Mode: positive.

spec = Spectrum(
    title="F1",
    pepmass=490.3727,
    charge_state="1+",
    ions=[(57.0707,46.9,"C4H9+"),(59.0613,35.5),(71.0863,34.2,"C5H11+"),(83.0499,41.4,"C5H7O+"),(85.0654,12.9,"C5H9O+"),(85.1019,16.5,"C6H13+"),(88.1128,100.0,"C5H14N+"),(91.9298,23.3),(113.0968,11.9,"C7H13O+"),(141.1275,11.8,"C9H17O+"),(315.2169,53.6,"C17H31O5+"),(343.2484,58.9,"C19H35O5+"),(371.2805,47.6,"C21H39O5+"),(455.3372,30.0,"C26H47O6+")]
)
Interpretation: Ion formula probably C26H52NO7+. Estimated probability 0.81. Retention 4.9 min.

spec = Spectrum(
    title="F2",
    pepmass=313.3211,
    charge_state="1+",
    ions=[(57.0708,7.3,"C4H9+"),(58.0660,3.8),(71.0863,4.6,"C5H11+"),(81.0706,3.9),(85.1018,4.2,"C6H13+"),(86.0971,4.0),(95.0861,5.9,"C7H11+"),(268.2638,100.0,"C17H34NO+"),(269.2669,13.5),(277.2649,19.1),(313.3219,67.9,"precursor")]
)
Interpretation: [M+H]+ of C19H40N2O; probably N-[3-(dimethylamino)propyl]tetradecanamide, CCCCCCCCCCCCCC(=O)NCCCN(C)C or a near isomer. Estimated probability 0.78. Retention 3.0 min.
Possible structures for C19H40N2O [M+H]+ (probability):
  0.78 N-[3-(dimethylamino)propyl]tetradecanamide, CCCCCCCCCCCCCC(=O)NCCCN(C)C
  0.22 none of these

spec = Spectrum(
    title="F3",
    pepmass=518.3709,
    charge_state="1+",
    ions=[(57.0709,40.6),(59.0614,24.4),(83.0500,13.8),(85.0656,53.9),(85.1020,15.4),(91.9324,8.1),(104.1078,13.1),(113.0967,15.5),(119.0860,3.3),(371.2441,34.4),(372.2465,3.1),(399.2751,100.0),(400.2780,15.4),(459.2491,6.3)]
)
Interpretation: Small ions: 104.1078 C5H14NO+, 85.1020 C6H13+, 59.0614 C2H7N2+, 57.0709 C4H9+. Retention 5.0 min.

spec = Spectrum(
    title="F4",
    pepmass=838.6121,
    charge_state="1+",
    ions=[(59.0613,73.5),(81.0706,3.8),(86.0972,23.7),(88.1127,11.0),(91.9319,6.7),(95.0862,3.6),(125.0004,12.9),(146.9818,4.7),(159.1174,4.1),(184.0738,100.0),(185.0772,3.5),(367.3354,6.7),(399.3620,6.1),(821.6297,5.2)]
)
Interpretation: Small ions: 88.1127 C5H14N+, 86.0972 C5H12N+, 59.0613 C2H7N2+. Retention 14.4 min.

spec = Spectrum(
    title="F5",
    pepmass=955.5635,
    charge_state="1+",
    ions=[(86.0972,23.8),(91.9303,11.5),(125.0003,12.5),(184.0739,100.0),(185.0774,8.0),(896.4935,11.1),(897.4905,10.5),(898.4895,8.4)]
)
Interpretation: Losses from the precursor: C3H9N to 896.4935. Small ions: 86.0972 C5H12N+. Retention 11.2 min.

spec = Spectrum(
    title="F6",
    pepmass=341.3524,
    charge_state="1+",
    ions=[(57.0708,10.6,"C4H9+"),(71.0863,8.2,"C5H11+"),(86.0975,3.2),(91.9310,3.6),(95.0863,7.9,"C7H11+"),(296.2954,100.0,"C19H38NO+"),(297.2986,15.3),(299.2591,7.5),(301.1416,70.7),(305.2955,9.1),(341.3531,64.1,"precursor")]
)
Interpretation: Ion formula probably C21H45N2O+. Estimated probability 0.77. Retention 4.0 min.
Possible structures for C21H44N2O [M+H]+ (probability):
  0.33 N-[3-(dimethylamino)propyl]hexadecanamide, CCCCCCCCCCCCCCCC(=O)NCCCN(C)C
  0.67 none of these

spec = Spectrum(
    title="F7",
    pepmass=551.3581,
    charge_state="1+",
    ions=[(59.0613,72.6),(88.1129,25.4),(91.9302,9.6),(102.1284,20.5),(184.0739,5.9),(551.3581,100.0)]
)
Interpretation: Small ions: 102.1284 C6H16N+, 88.1129 C5H14N+, 59.0613 C2H7N2+. Retention 6.1 min.

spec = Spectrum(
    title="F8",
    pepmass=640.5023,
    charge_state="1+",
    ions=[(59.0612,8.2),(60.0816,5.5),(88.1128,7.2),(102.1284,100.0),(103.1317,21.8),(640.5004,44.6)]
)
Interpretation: Small ions: 102.1284 C6H16N+, 88.1128 C5H14N+, 60.0816 C3H10N+, 59.0612 C2H7N2+. Retention 13.3 min.

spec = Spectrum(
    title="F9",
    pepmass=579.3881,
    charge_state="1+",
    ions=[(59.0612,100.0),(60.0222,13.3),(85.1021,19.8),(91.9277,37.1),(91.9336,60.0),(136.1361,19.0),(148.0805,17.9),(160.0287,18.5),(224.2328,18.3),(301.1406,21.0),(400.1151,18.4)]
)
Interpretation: Small ions: 85.1021 C6H13+, 59.0612 C2H7N2+. Retention 7.4 min.

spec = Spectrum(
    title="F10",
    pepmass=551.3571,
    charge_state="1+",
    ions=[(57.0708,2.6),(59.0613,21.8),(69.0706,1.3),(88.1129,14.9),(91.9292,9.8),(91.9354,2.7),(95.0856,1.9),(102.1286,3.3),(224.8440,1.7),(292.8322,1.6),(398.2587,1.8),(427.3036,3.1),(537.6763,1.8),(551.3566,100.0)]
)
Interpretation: Small ions: 102.1286 C6H16N+, 95.0856 C7H11+, 88.1129 C5H14N+, 69.0706 C5H9+, 59.0613 C2H7N2+, 57.0708 C4H9+. Retention 5.7 min.

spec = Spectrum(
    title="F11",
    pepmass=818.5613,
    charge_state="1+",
    ions=[(60.0816,3.9),(86.0972,20.5,"C5H12N+"),(125.0003,11.8),(146.9821,7.5,"C2H5NaO4P+"),(184.0738,100.0),(185.0773,10.0),(759.5882,5.8)]
)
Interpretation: Ion formula probably C45H82NNaO8P+. Likely class: Glycerophospholipids. This ion alone may not settle the call. Estimated probability 0.86. Retention 12.7 min.

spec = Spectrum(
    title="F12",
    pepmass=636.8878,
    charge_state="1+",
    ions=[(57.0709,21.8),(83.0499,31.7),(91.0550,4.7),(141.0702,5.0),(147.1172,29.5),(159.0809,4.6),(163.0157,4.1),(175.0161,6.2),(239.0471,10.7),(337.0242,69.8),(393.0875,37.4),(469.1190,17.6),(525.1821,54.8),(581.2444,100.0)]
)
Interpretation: Small ions: 147.1172 C11H15+, 141.0702 C11H9+, 57.0709 C4H9+. Retention 4.2 min.

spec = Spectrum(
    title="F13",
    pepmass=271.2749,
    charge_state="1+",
    ions=[(57.0708,4.3,"C4H9+"),(71.0864,3.7),(72.0816,4.5,"C4H10N+"),(95.0861,5.0,"C7H11+"),(183.1752,3.1),(230.2487,4.2,"C14H32NO+"),(240.2326,100.0,"C15H30NO+"),(241.2354,12.5),(254.2480,10.7,"C16H32NO+"),(271.2746,34.2,"precursor")]
)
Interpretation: [M+H]+ of C16H34N2O; a weak lead is N-[3-(methylamino)propyl]dodecanamide, CCCCCCCCCCCC(=O)NCCCNC or something close to it. Estimated probability 0.65. Retention 2.4 min.
Possible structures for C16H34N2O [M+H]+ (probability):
  0.65 N-[3-(methylamino)propyl]dodecanamide, CCCCCCCCCCCC(=O)NCCCNC
  0.35 none of these

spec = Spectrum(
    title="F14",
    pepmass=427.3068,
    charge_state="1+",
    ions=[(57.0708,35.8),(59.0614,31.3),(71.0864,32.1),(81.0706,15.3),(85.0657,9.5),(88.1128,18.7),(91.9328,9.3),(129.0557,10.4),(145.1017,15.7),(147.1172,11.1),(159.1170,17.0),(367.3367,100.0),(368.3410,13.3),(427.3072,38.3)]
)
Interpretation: Small ions: 147.1172 C11H15+, 145.1017 C11H13+, 88.1128 C5H14N+, 81.0706 C6H9+, 71.0864 C5H11+, 59.0614 C2H7N2+, 57.0708 C4H9+. Retention 5.7 min.

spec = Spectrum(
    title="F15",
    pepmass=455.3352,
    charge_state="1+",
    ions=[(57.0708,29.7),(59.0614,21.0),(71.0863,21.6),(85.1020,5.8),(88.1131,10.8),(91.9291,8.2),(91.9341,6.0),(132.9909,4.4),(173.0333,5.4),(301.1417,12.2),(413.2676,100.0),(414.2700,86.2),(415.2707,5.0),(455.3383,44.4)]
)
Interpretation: Small ions: 88.1131 C5H14N+, 85.1020 C6H13+, 71.0863 C5H11+, 59.0614 C2H7N2+, 57.0708 C4H9+. Retention 6.9 min.

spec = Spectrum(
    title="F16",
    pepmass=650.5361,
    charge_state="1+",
    ions=[(67.0551,11.5,"C5H7+"),(69.0708,15.2,"C5H9+"),(81.0706,13.2,"C6H9+"),(83.0864,9.4,"C6H11+"),(91.9331,14.9),(95.0863,17.8,"C7H11+"),(97.1023,7.6,"C7H13+"),(109.1018,5.3,"C8H13+"),(121.1015,9.0,"C9H13+"),(145.0974,21.8),(339.2899,100.0,"C21H39O3+"),(340.2949,12.1),(615.4968,15.4),(634.4315,8.6)]
)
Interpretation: C39H72NO6+; most likely C39H68O6 as [M+NH4]+. No structure assigned. Estimated probability 0.91. Retention 12.8 min.

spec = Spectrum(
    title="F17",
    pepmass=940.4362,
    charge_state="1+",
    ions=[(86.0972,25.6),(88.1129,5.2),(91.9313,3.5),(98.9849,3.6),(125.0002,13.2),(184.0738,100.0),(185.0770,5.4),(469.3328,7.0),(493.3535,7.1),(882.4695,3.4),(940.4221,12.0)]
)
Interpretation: Small ions: 88.1129 C5H14N+, 86.0972 C5H12N+. Retention 8.6 min.

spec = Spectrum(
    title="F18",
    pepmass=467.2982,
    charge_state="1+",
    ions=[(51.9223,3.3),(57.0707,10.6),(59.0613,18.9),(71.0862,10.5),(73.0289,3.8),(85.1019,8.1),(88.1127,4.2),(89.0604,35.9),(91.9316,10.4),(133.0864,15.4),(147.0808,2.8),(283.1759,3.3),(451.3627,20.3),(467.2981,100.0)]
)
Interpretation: Small ions: 89.0604 C4H9O2+, 88.1127 C5H14N+, 85.1019 C6H13+, 73.0289 C3H5O2+, 71.0862 C5H11+, 59.0613 C2H7N2+, 57.0707 C4H9+. Often a marker: 89.0604 (polyethylene glycol unit); isomers are possible. Retention 4.0 min.

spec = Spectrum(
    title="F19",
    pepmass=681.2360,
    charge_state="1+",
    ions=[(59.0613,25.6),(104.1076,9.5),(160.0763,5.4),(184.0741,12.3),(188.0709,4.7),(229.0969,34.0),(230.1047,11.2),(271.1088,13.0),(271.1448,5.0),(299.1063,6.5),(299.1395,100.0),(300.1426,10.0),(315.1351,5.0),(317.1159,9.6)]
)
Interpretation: Small ions: 104.1076 C5H14NO+, 59.0613 C2H7N2+. Retention 1.9 min.

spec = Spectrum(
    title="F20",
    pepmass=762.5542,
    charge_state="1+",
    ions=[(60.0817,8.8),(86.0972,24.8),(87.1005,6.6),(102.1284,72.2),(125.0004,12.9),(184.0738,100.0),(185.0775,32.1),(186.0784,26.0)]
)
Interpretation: Small ions: 102.1284 C6H16N+, 86.0972 C5H12N+, 60.0817 C3H10N+. Retention 12.8 min.

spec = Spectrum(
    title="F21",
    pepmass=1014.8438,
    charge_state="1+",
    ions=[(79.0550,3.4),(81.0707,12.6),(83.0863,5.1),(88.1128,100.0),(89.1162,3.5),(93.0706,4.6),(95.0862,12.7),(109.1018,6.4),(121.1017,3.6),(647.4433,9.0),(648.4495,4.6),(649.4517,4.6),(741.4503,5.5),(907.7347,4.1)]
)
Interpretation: Small ions: 109.1018 C8H13+, 95.0862 C7H11+, 88.1128 C5H14N+, 83.0863 C6H11+, 81.0707 C6H9+. Retention 15.7 min.

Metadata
Organism: Homo sapiens
Instrument: Q-Exactive
Preparation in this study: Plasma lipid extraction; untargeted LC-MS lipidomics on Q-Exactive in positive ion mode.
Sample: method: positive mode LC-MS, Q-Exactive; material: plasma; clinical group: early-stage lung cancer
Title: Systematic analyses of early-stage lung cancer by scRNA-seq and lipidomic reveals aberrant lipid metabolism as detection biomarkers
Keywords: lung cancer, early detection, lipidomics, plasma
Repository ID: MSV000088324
